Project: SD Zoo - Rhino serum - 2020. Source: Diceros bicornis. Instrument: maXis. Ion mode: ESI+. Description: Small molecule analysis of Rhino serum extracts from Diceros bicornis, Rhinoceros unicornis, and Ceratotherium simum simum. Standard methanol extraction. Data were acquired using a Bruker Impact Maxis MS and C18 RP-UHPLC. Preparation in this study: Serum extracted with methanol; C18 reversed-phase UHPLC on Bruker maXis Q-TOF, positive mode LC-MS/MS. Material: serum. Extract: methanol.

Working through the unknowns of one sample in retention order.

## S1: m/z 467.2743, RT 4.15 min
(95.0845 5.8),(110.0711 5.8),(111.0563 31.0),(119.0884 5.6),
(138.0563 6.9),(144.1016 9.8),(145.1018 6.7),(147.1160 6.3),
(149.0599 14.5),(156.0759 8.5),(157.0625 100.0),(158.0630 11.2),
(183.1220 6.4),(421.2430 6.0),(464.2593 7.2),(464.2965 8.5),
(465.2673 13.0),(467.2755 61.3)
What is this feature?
Small ions: 145.1018 C11H13+, 138.0563 C7H8NO2+, 111.0563 C5H7N2O+. No confident formula. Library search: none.

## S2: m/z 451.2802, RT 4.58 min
(111.0554 48.6) [C5H7N2O+],(119.0856 8.3) [C9H11+],(121.1045 11.8),(133.0655 12.5) [C9H9O+],
(136.0626 31.0),(144.1033 65.5) [C7H14NO2+],(145.0994 9.9),(157.0611 85.5) [C6H9N2O3+],
(157.1007 10.1),(159.1167 9.5),(161.0959 8.1),(251.1775 10.7) [C14H23N2O2+],
(379.3008 10.2),(405.2775 14.4) [C23H37N2O4+ (CH2O2 lost)],(448.3020 30.3),(449.2638 13.2),
(449.3066 9.5),(451.2813 100.0) [C24H39N2O6+ precursor]
Best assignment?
Ion formula probably C24H39N2O6+. Confidence 0.55.

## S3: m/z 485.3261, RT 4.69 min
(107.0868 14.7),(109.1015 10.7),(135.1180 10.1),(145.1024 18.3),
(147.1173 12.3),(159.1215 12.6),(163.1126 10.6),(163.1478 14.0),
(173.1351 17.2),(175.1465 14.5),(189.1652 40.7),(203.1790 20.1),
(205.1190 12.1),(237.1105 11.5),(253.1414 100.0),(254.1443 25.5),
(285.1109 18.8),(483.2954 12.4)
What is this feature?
Ion formula probably C30H45O5+.
